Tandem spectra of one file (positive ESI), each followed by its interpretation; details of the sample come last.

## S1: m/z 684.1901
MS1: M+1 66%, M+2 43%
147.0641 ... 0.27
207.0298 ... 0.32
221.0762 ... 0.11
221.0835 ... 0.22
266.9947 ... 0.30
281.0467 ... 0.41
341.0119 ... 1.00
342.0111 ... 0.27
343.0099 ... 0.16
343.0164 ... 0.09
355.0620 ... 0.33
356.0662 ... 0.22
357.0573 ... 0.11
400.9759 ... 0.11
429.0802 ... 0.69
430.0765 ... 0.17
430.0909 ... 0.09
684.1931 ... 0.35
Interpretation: Likely siloxane background ion. Confidence 0.95. Observed at 0.1 min. Collision energy 15.

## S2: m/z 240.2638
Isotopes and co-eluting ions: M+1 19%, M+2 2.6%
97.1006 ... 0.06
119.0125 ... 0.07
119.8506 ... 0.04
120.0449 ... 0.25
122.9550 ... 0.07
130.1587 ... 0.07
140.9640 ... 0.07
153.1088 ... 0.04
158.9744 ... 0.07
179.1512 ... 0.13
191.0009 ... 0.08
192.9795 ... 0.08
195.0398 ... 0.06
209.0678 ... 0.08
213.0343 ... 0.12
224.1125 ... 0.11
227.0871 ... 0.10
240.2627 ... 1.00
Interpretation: No confident formula. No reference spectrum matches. Observed at 0.1 min. Collision energy 15.

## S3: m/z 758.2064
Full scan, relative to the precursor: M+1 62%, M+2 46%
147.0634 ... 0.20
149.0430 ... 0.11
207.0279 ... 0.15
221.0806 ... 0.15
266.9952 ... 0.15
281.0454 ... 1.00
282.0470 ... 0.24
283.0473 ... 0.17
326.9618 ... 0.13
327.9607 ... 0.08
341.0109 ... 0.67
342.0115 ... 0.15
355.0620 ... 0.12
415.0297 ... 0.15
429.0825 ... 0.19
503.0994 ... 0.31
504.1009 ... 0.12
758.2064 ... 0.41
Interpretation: Candidate ion formulas, none certain: C39H36NO15+ 0.15; C32H40NO20+ 0.13. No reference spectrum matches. Observed at 0.4 min. Collision energy 15.

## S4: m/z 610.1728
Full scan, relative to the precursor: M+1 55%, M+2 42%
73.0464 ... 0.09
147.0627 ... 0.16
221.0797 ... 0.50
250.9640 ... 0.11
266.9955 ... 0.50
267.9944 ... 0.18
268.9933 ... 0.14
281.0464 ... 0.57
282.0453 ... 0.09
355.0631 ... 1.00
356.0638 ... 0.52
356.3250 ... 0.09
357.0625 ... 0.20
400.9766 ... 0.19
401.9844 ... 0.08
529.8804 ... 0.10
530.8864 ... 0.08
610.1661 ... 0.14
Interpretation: Likely siloxane background ion. Confidence 0.95. Observed at 0.4 min. Collision energy 15.

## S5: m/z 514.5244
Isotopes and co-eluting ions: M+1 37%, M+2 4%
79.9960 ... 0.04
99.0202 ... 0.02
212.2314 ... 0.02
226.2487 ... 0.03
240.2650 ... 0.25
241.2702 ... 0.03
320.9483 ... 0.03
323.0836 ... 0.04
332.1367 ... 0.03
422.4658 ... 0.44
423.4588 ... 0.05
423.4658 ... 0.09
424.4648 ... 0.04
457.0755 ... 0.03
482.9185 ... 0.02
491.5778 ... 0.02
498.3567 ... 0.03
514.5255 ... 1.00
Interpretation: Losses from the precursor: C3H9NO2 to 423.4588. Candidate ion formulas, none certain: C32H68NO3+ 0.09. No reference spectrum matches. Observed at 0.6 min. Collision energy 15.

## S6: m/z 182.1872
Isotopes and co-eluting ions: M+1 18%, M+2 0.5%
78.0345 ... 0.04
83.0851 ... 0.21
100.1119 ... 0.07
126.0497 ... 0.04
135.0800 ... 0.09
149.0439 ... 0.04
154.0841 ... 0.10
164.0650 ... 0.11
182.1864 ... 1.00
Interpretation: No confident formula. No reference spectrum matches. Observed at 0.7 min. Collision energy 15.

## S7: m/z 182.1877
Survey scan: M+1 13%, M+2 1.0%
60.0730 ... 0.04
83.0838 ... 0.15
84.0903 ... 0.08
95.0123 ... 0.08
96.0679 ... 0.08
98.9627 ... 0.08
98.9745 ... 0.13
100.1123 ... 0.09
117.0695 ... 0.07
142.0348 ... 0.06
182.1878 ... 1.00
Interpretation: Low-mass fragments fit 83.0838 C6H11+. No confident formula. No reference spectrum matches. Observed at 1.1 min. Collision energy 15.

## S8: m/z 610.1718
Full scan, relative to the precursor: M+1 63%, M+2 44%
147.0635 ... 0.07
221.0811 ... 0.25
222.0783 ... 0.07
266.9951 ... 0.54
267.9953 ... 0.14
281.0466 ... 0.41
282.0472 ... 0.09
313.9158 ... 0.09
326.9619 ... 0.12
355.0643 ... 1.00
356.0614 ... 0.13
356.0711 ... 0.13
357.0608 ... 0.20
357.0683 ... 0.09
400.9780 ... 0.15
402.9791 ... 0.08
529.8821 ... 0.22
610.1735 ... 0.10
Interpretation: Likely siloxane background ion. Confidence 0.95. Observed at 1.2 min. Collision energy 15.

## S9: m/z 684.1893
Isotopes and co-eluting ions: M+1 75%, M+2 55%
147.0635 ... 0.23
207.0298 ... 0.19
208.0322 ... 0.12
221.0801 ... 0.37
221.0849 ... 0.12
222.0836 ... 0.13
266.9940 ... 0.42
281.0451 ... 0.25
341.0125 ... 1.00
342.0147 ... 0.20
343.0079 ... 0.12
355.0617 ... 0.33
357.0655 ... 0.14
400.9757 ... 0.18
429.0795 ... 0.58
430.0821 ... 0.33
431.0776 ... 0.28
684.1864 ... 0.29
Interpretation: Candidate ion formulas, none certain: C33H34NO15+ 0.30. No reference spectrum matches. Observed at 1.5 min. Collision energy 15.

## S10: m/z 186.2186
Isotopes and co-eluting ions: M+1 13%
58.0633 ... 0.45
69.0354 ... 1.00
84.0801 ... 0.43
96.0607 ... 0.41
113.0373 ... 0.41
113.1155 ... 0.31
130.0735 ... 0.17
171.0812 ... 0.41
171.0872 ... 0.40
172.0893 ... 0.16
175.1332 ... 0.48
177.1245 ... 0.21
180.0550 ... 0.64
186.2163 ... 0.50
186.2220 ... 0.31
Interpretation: Low-mass fragments fit 58.0633 C3H8N+. No confident formula. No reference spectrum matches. Observed at 1.5 min. Collision energy 15.

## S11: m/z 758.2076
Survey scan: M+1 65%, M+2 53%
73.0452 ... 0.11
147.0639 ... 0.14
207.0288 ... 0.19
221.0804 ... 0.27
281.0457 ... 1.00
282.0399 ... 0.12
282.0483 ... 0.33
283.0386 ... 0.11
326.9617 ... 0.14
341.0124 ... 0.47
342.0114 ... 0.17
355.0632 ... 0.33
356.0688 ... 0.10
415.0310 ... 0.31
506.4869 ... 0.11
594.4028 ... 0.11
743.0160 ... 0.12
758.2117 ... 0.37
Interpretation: Candidate ion formulas, none certain: C39H36NO15+ 0.15; C32H40NO20+ 0.10. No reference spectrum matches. Observed at 1.6 min. Collision energy 15.

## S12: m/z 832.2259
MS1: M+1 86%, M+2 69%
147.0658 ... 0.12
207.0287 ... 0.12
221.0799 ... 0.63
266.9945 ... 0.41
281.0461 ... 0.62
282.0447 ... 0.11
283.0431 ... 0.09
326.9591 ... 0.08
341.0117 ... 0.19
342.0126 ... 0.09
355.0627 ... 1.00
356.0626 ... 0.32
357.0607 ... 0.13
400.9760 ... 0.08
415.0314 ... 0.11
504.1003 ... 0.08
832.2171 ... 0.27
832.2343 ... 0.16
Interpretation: Likely siloxane background ion. Confidence 0.95. Observed at 2.1 min. Collision energy 15.

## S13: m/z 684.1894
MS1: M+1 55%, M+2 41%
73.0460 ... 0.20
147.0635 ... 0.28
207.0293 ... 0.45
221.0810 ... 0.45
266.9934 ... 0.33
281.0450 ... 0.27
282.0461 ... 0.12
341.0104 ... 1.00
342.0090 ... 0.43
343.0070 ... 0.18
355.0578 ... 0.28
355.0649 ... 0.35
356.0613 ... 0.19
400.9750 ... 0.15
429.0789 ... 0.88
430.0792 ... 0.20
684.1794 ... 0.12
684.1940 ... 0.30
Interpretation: Candidate ion formulas, none certain: C33H34NO15+ 0.33. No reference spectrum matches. Observed at 2.6 min. Collision energy 15.

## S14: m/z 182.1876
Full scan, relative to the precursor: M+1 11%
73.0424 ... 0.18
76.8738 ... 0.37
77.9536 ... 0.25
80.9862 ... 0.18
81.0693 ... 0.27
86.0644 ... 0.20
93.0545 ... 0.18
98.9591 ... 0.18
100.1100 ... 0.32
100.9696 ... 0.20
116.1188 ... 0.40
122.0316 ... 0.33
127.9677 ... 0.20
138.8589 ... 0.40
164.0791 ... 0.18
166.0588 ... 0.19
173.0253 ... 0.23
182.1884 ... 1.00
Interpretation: Low-mass fragments fit 100.1100 C6H14N+. No confident formula. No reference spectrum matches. Observed at 3.2 min. Collision energy 15.

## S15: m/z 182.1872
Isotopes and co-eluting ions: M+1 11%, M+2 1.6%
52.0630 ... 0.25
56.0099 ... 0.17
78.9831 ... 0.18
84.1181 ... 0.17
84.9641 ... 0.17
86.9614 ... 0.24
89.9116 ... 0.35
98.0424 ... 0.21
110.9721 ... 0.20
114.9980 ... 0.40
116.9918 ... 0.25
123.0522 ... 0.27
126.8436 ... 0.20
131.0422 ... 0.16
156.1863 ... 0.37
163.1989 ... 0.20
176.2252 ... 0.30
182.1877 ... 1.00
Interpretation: No confident formula. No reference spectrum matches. Observed at 4.1 min. Collision energy 15.

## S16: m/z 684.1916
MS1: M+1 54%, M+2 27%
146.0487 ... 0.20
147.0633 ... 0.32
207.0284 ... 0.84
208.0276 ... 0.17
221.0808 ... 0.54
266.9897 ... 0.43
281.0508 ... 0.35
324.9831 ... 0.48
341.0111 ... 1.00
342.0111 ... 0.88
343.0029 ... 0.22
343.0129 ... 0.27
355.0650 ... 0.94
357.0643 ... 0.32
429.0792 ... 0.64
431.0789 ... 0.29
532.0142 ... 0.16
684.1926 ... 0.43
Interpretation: Likely siloxane background ion. This scan alone may not settle the call. Confidence 0.93. Observed at 5.7 min. Collision energy 15.

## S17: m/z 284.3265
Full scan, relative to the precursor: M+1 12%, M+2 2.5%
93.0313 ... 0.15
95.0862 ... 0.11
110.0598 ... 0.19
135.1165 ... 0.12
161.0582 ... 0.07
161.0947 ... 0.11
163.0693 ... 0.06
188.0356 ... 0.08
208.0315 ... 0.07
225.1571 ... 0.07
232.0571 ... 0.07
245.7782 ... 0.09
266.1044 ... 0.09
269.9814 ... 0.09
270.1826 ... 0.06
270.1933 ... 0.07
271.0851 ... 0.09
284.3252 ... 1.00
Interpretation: No confident formula. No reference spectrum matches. Observed at 6.3 min. Collision energy 15.

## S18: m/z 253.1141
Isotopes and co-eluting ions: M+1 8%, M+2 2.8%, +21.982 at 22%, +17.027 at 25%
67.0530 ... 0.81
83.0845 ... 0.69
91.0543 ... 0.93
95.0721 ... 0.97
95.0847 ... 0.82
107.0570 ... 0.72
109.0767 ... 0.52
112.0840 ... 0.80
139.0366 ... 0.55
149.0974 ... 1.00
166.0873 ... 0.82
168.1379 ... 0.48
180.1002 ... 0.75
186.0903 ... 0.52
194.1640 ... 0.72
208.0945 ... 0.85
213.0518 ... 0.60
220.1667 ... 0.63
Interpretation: Losses from the precursor: C6H10O4 to 107.0570. Low-mass fragments fit 109.0767 C6H9N2+, 83.0845 C6H11+. No confident formula. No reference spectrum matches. Observed at 7.3 min. Collision energy 15.

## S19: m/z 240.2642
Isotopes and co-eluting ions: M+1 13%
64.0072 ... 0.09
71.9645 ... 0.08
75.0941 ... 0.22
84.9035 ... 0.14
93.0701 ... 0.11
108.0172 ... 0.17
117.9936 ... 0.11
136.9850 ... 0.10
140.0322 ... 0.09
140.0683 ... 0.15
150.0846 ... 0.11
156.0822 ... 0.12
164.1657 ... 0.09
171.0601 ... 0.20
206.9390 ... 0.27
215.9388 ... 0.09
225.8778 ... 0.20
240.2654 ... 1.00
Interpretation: No confident formula. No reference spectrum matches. Observed at 7.5 min. Collision energy 15.

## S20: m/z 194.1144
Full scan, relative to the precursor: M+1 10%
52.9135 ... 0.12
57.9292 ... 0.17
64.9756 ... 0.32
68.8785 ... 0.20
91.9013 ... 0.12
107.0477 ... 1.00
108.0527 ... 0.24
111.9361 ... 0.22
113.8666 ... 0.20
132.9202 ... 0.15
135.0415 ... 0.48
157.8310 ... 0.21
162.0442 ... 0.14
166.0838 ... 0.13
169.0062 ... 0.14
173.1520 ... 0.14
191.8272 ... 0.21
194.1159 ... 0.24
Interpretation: Losses from the precursor: C2H4 to 166.0838, C3H9N to 135.0415. No confident formula. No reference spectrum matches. Observed at 7.8 min. Collision energy 15.

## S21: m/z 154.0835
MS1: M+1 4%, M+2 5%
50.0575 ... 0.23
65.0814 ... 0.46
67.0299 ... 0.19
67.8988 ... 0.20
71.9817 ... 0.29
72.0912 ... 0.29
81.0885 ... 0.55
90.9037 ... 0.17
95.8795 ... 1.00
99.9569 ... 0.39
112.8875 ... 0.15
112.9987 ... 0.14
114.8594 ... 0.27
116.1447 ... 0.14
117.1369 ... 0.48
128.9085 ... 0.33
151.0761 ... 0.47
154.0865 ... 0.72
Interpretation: No confident formula. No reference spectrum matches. Observed at 8.2 min. Collision energy 15.

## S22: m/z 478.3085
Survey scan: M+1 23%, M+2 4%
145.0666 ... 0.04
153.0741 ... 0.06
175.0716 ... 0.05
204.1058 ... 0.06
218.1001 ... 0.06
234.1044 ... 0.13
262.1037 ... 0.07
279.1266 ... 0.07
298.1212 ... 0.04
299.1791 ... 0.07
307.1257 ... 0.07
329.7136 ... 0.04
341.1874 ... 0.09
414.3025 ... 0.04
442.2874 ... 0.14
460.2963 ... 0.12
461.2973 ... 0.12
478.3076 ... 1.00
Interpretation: Losses from the precursor: H2O to 460.2963, 2 H2O to 442.2874. Candidate ion formulas, none certain: C26H44N3O3S+ 0.39. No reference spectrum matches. Observed at 9.1 min. Collision energy 15.

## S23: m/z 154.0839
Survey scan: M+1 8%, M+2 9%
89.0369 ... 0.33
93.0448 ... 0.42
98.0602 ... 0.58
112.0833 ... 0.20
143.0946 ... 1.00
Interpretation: Best ion formula, uncertain: C8H12NO2+. This scan alone may not settle the call. Some main peaks are unassigned, so the spectrum may be mixed. Observed at 9.1 min. Collision energy 15.

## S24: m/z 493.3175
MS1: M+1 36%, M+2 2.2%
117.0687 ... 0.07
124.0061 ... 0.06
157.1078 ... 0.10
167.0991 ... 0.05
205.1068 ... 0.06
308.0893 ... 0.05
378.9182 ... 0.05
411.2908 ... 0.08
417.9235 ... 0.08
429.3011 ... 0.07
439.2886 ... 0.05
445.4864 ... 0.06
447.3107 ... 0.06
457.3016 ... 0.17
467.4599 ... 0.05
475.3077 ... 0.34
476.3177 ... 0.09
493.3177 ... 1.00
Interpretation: Losses from the precursor: H2O to 475.3077, CH2O2 to 447.3107, 3 H2O to 439.2886, CH2O2 + H2O to 429.3011. Candidate ion formulas, none certain: C26H45N4O3S+ 0.11. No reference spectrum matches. Observed at 9.3 min. Collision energy 15.

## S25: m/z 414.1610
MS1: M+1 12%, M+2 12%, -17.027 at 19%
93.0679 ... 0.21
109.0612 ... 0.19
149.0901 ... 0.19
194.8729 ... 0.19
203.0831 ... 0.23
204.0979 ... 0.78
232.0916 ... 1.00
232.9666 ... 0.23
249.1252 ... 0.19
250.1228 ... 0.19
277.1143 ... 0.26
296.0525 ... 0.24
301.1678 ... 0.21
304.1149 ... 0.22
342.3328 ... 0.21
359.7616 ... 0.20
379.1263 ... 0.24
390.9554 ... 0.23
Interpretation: Losses from the precursor: H2O + NH3 to 379.1263. Low-mass fragments fit 149.0901 C5H13N2O3+. No confident formula. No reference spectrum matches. Observed at 9.8 min. Collision energy 15.

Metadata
Acquired on: Waters SYNAPT G2-S
